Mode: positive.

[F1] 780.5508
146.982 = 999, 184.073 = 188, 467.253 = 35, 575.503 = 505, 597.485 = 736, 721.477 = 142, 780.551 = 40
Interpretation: Likely formula C42H80NO8P ([M+Na]+, ion C42H80NNaO8P+). Likely class: Glycerophospholipids. Confidence 0.83. RT 52.8 min.
Assigned peaks: 146.982 C2H5NaO4P+ | 575.503 C37H67O4+ | 721.477 C39H71NaO8P+ (C3H9N lost) | 780.551 C42H80NNaO8P+ (precursor)

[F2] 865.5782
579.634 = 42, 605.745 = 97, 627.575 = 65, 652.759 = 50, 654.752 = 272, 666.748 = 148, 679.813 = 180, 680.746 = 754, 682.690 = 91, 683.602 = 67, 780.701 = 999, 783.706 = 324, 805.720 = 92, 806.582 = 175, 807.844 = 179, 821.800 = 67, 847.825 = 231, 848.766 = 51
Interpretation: Best ion formula, uncertain: C45H86O13P+. Another ion of the same compound would help confirm this. Some main peaks are unassigned, so the spectrum may be mixed. RT 52.9 min.

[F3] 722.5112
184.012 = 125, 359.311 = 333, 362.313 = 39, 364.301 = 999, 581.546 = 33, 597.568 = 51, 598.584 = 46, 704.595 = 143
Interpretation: Composition C41H73NO7P+; not identified further. Likely class: Glycerophospholipids. A better scan would help confirm this. Confidence 0.98. RT 53.1 min.
Assigned peaks: 364.301 C26H38N+

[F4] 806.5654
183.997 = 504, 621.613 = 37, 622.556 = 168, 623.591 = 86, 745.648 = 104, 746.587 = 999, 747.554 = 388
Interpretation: Best ion formula, uncertain: C46H81NO8P+. A better scan would help confirm this. Confidence 0.56. RT 53.1 min.
Assigned peaks: 622.556 C42H72NO2+ (C4H9O6P lost) | 747.554 C44H78NO6P+•

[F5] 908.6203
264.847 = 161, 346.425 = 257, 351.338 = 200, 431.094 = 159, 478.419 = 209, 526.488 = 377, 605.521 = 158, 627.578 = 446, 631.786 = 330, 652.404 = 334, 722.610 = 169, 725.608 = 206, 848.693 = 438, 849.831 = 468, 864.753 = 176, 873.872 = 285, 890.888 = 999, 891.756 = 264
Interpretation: Best ion formula, uncertain: C47H91NO13P+. Another ion of the same compound would help confirm this. Some main peaks are unassigned, so the spectrum may be mixed. RT 53.2 min.

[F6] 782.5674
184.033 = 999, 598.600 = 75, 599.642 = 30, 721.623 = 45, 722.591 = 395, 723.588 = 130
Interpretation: Best ion formula, uncertain: C44H81NO8P+. A better scan would help confirm this. RT 53.2 min.

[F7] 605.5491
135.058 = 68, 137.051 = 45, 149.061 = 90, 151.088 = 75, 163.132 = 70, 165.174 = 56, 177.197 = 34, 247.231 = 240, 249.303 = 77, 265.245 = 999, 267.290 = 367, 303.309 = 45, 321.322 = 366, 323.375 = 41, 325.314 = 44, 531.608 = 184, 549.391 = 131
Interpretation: Best ion formula, uncertain: C39H73O4+. Some main peaks are unassigned, so the spectrum may be mixed. RT 53.2 min.

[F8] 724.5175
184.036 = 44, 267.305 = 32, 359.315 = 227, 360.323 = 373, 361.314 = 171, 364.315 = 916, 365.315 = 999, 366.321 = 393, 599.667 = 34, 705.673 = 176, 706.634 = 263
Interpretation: Best ion formula, uncertain: C41H73NO7P+. The selected precursor is its M+2 isotope peak. RT 53.2 min.

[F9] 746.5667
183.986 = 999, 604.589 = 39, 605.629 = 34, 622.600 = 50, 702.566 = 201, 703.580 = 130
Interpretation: Best ion formula, uncertain: C41H81NO8P+. A better scan would help confirm this. RT 53.3 min.

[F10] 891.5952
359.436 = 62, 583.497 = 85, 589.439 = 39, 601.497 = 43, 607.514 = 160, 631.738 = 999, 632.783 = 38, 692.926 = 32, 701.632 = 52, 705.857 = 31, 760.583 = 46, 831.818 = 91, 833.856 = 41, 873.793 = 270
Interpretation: Best ion formula, uncertain: C47H88O13P+. A better scan would help confirm this. Some main peaks are unassigned, so the spectrum may be mixed. RT 53.3 min.

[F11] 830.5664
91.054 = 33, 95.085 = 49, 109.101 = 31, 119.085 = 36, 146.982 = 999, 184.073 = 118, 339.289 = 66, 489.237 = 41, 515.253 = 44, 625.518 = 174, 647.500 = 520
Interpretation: Likely formula C46H82NO8P ([M+Na]+, ion C46H82NNaO8P+). Likely class: Glycerophospholipids. Confidence 0.75. RT 53.3 min.
Assigned peaks: 95.085 C7H11+ | 146.982 C2H5NaO4P+ | 339.289 C21H39O3+ | 489.237 C25H39NaO6P+ | 515.253 C27H41NaO6P+

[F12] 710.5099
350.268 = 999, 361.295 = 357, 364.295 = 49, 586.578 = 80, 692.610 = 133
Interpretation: Composition C40H73NO7P+; not identified further. Likely class: Glycerophospholipids. A better scan would help confirm this. Confidence 0.98. RT 53.8 min.
Assigned peaks: 350.268 C21H36NO3+

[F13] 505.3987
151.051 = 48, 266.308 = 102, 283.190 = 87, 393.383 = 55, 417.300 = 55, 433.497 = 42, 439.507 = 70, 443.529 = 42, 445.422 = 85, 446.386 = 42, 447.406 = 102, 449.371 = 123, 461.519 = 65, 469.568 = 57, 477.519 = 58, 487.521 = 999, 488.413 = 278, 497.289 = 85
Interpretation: Best ion formula, uncertain: C30H53N2O4+. A better scan would help confirm this. Some main peaks are unassigned, so the spectrum may be mixed. RT 53.9 min.

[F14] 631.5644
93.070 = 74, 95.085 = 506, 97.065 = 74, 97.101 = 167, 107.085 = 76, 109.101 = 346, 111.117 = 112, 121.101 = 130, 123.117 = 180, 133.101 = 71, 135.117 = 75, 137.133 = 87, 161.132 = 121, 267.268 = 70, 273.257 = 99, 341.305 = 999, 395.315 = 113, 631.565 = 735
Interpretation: Likely formula C41H76O5 ([M+H-H2O]+, ion C41H75O4+). Likely class: Glycerolipids. Confidence 0.91. RT 54.1 min.
Assigned peaks: 93.070 C7H9+ | 95.085 C7H11+ | 97.065 C6H9O+ | 97.101 C7H13+ | 107.085 C8H11+ | 109.101 C8H13+ | 111.117 C8H15+ | 121.101 C9H13+ | 123.117 C9H15+ | 133.101 C10H13+ | 135.117 C10H15+ | 137.133 C10H17+ | 161.132 C12H17+ | 267.268 C18H35O+ | 273.257 C20H33+ | 341.305 C21H41O3+ | 395.315 C24H43O4+ | 631.565 C41H75O4+ (precursor)

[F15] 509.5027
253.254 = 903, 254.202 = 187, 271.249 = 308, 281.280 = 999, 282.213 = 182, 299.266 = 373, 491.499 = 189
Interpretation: Composition C32H65N2O2+; not identified further. A better scan would help confirm this. RT 54.1 min.

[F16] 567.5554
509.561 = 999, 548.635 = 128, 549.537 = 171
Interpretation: Reads as inorganic or metal-containing ion. A better scan would help confirm this. Confidence 0.77. RT 54.2 min.

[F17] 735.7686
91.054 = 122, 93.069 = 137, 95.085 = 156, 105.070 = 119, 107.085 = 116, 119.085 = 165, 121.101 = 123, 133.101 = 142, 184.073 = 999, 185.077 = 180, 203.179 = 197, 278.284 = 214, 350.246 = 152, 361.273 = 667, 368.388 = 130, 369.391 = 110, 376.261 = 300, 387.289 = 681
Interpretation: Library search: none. Formula: undetermined. By mass alone: 133.101 C10H13+, 121.101 C9H13+, 119.085 C9H11+, 107.085 C8H11+, 105.070 C8H9+, 95.085 C7H11+, 93.069 C7H9+, 91.054 C7H7+. RT 54.2 min.

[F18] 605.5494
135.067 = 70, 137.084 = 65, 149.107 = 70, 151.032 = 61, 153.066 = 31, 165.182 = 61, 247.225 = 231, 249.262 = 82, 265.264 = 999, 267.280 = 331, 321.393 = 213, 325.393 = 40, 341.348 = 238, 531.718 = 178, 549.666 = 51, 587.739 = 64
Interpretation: Composition C39H73O4+; not identified further. A better scan would help confirm this. Some main peaks are unassigned, so the spectrum may be mixed. RT 54.3 min.

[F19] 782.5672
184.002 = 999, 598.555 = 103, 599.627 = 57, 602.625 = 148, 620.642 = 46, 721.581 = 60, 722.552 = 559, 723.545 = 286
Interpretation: Tentatively the lipid PC 36:4 (C44H80NO8P, [M+H]+). A better scan would help confirm this. Confidence 0.66. RT 54.3 min.
Assigned peaks: 598.555 C40H72NO2+ (C4H9O6P lost) | 602.625 C41H80NO+ (C3HO7P lost)

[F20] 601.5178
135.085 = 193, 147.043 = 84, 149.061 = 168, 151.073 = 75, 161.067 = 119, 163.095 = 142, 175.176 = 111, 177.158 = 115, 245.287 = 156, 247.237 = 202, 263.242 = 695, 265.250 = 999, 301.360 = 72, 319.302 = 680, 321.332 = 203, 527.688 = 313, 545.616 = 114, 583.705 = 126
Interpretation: Best ion formula, uncertain: C39H69O4+. Some main peaks are unassigned, so the spectrum may be mixed. RT 54.3 min.

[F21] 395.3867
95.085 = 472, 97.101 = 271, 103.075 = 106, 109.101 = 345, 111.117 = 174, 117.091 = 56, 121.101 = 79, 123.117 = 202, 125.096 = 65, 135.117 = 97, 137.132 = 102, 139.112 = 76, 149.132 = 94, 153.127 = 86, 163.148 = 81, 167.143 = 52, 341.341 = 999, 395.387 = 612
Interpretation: Best ion formula, uncertain: C26H51O2+. Confidence 0.89. RT 54.4 min.
Assigned peaks: 95.085 C7H11+ | 97.101 C7H13+ | 103.075 C5H11O2+ | 109.101 C8H13+ | 111.117 C8H15+ | 117.091 C6H13O2+ | 121.101 C9H13+ | 123.117 C9H15+ | 125.096 C8H13O+ | 135.117 C10H15+ | 137.132 C10H17+ | 139.112 C9H15O+ | 149.132 C11H17+ | 153.127 C10H17O+ | 163.148 C12H19+ | 167.143 C11H19O+ | 341.341 C22H45O2+ (C4H6 lost) | 395.387 C26H51O2+ (precursor)

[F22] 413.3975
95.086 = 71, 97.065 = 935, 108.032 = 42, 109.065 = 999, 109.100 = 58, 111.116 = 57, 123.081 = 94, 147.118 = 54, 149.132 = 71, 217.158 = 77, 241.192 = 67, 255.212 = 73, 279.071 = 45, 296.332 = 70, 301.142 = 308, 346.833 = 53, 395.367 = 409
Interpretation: Likely formula C26H52O3 ([M+H]+, ion C26H53O3+). Likely class: Fatty Acyls. Confidence 0.79. RT 54.4 min.
Assigned peaks: 95.086 C7H11+ | 97.065 C6H9O+ | 109.065 C7H9O+ | 109.100 C8H13+ | 123.081 C8H11O+ | 149.132 C11H17+

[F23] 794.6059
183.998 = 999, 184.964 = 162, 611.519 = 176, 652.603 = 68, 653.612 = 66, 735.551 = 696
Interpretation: Composition C46H85NO7P+; not identified further. A better scan would help confirm this. RT 54.5 min.

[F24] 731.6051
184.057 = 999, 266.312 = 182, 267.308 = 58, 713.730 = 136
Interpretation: Composition C41H84N2O6P+; not identified further. A better scan would help confirm this. Some main peaks are unassigned, so the spectrum may be mixed. RT 54.6 min.

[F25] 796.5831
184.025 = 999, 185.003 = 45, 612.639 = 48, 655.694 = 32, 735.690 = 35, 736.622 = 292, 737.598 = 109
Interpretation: Best ion formula, uncertain: C45H83NO8P+. RT 54.7 min.
Assigned peaks: 184.025 C7H6NO5+

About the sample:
Source: Homo sapiens
Acquired on: LTQ Orbitrap Velos
Study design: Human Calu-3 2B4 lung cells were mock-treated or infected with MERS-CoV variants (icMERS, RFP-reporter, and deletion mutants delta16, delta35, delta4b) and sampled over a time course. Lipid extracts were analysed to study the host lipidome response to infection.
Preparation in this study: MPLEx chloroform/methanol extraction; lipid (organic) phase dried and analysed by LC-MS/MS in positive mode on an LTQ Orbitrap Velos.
Method: lipidomics, positive mode
Material: Calu-3 2B4 cells
Time: 7 hours
Treatment: MERS-CoV delta16 mutant infection
Data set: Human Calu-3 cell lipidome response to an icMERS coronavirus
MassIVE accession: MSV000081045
